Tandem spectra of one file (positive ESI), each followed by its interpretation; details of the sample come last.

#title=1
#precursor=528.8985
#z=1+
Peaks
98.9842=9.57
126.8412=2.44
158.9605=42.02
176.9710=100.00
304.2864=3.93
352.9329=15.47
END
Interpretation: Likely inorganic or metal-containing ion. Estimated probability 0.80. Retention 657 s. CE 40.

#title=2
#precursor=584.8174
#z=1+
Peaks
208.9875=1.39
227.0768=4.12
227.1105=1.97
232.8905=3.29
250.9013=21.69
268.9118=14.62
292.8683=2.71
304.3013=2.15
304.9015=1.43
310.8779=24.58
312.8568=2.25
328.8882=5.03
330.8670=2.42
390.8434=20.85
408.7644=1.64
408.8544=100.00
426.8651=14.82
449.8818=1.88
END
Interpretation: Likely inorganic or metal-containing ion. Estimated probability 0.80. Retention 652 s. CE 40.

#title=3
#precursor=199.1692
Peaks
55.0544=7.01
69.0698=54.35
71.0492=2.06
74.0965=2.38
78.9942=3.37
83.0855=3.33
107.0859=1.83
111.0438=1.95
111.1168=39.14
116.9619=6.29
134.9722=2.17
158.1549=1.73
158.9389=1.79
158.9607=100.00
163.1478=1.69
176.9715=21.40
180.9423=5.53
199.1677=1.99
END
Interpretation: Ion C12H23O2+, likely [M+H]+ of C12H22O2; structure open. The spectrum may be mixed. Retention 654 s. CE 40.

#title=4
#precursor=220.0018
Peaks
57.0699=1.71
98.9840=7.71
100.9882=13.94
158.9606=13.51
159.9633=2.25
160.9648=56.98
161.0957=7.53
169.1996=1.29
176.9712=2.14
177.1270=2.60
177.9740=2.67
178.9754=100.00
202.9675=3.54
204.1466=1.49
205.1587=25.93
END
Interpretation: Likely inorganic or metal-containing ion. Estimated probability 0.65. Retention 656 s. CE 40.

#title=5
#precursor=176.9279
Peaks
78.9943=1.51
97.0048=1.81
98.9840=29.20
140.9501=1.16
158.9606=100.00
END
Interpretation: Likely inorganic or metal-containing ion. Estimated probability 0.80. The spectrum may be mixed. Retention 652 s. CE 40.

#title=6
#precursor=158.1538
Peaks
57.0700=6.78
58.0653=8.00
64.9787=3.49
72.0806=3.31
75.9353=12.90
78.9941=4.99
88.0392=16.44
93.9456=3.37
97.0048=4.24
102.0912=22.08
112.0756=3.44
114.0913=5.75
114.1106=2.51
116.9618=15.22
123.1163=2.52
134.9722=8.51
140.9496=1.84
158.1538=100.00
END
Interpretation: Tentative composition C9H20NO+. Retention 655 s. CE 40.

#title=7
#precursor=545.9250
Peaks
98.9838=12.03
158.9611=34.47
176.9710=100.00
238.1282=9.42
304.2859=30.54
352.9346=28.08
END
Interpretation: Likely inorganic or metal-containing ion. Estimated probability 0.80. Retention 654 s. CE 40.

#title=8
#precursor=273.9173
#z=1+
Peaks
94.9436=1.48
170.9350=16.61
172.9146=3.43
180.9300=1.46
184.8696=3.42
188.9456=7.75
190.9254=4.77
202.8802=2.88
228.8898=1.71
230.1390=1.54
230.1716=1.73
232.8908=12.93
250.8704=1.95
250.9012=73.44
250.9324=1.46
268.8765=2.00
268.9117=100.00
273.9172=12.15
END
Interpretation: Likely inorganic or metal-containing ion. Estimated probability 0.80. Retention 654 s. CE 40.

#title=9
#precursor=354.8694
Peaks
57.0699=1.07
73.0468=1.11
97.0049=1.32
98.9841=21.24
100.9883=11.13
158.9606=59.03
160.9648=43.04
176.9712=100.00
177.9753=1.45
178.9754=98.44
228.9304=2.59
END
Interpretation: Likely inorganic or metal-containing ion. Estimated probability 0.80. Retention 654 s. CE 40.

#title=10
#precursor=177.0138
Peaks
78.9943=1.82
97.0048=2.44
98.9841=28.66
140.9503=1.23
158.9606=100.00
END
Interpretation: Likely inorganic or metal-containing ion. Estimated probability 0.80. The spectrum may be mixed. Retention 656 s. CE 40.

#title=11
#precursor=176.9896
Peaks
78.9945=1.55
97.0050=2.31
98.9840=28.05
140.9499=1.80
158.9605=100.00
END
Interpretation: Likely inorganic or metal-containing ion. Estimated probability 0.80. The spectrum may be mixed. Retention 653 s. CE 40.

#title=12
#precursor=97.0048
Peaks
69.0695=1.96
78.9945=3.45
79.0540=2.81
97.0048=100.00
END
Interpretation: Composition CH6O3P+; not identified further. May be an in-source fragment. Retention 652 s. CE 40.

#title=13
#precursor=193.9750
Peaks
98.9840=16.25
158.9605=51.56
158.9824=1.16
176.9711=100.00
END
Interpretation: Likely inorganic or metal-containing ion. Estimated probability 0.80. The spectrum may be mixed. Retention 653 s. CE 40.

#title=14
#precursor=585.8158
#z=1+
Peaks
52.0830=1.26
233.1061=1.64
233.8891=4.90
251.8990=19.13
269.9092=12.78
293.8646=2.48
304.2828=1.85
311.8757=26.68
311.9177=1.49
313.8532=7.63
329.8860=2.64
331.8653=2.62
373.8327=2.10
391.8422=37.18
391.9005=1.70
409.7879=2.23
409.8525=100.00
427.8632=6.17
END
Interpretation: Likely inorganic or metal-containing ion. Estimated probability 0.80. Retention 652 s. CE 40.

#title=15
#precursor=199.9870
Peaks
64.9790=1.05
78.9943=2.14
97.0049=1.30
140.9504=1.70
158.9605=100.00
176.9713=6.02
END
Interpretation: Tentative composition C3H8NO5P2+. Estimated probability 0.74. Retention 658 s. CE 40.
Annotated peaks: 158.9605 CH5O5P2+ loss of C2H3N

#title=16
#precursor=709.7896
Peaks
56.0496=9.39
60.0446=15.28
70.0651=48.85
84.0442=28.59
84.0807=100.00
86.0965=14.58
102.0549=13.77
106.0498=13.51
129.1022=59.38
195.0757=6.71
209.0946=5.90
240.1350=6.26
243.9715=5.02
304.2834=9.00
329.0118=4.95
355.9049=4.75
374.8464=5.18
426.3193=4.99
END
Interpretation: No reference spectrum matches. Formula: undetermined. By mass alone: 129.1022 C6H13N2O+, 106.0498 C3H8NO3+, 102.0549 C4H8NO2+, 86.0965 C5H12N+, 84.0807 C5H10N+, 84.0442 C4H6NO+, 70.0651 C4H8N+, 60.0446 C2H6NO+, 56.0496 C3H6N+. Commonly read as 84.0807 (lysine or pipecolate immonium), 84.0442 (glutamate or glutamine fragment), 70.0651 (proline immonium), though other structures fit. Retention 655 s. CE 40.

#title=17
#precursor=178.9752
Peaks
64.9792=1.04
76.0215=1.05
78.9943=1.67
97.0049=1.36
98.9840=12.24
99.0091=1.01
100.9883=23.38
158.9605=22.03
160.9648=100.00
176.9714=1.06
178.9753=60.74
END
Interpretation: Likely inorganic or metal-containing ion. Estimated probability 0.80. Retention 658 s. CE 40.

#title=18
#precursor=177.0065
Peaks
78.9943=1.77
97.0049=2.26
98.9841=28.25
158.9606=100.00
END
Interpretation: Likely inorganic or metal-containing ion. Estimated probability 0.65. The spectrum may be mixed. Retention 656 s. CE 40.

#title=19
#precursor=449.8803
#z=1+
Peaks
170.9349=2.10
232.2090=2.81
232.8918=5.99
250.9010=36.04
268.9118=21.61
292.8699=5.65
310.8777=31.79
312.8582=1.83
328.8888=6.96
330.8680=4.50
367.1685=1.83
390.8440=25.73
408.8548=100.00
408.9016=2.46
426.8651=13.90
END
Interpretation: Likely inorganic or metal-containing ion. Estimated probability 0.80. Retention 654 s. CE 40.

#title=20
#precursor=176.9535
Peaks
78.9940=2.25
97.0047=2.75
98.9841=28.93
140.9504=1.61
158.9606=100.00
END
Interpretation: Likely inorganic or metal-containing ion. Estimated probability 0.80. The spectrum may be mixed. Retention 655 s. CE 40.

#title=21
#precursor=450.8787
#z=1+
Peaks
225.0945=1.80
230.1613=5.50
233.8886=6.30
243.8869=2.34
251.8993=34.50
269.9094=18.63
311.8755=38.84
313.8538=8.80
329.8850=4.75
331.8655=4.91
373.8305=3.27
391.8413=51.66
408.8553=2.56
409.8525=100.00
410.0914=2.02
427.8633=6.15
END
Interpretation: Likely inorganic or metal-containing ion. Estimated probability 0.80. Retention 654 s. CE 40.

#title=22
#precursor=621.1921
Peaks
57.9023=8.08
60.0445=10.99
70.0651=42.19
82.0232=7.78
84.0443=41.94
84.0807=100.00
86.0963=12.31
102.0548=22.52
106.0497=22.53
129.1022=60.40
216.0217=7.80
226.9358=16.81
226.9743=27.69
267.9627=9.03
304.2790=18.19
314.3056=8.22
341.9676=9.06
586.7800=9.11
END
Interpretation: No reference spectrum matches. Formula: undetermined. By mass alone: 129.1022 C6H13N2O+, 106.0497 C3H8NO3+, 102.0548 C4H8NO2+, 86.0963 C5H12N+, 84.0807 C5H10N+, 84.0443 C4H6NO+, 70.0651 C4H8N+, 60.0445 C2H6NO+. Commonly read as 84.0807 (lysine or pipecolate immonium), 84.0443 (glutamate or glutamine fragment), 70.0651 (proline immonium), though other structures fit. Retention 656 s. CE 40.

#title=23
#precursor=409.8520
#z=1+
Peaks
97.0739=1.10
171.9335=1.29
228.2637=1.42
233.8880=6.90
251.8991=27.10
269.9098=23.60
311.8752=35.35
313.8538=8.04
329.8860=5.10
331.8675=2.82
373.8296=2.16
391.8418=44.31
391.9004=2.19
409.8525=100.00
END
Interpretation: Likely inorganic or metal-containing ion. Estimated probability 0.80. Retention 652 s. CE 40.

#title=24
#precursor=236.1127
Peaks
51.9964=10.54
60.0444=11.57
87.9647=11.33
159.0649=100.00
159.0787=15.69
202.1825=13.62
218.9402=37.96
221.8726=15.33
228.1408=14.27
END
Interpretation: Tentatively triacetin, CC(=O)OCC(COC(C)=O)OC(C)=O (C9H14O6, [M+NH4]+). Retention 657 s. CE 40.

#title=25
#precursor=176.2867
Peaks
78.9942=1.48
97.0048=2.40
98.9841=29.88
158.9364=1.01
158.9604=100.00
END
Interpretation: Likely inorganic or metal-containing ion. Estimated probability 0.80. The spectrum may be mixed. Retention 651 s. CE 40.

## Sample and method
Mass spectrometer: Thermo Q Exactive HF-X Orbitrap
Method: data-dependent MS/MS, positive mode
Run type: pooled QC
Sample: material: Brain; chromatography: HILIC; SeQuant ZIC- pHILIC (150 x 2.1mm,5um)
Data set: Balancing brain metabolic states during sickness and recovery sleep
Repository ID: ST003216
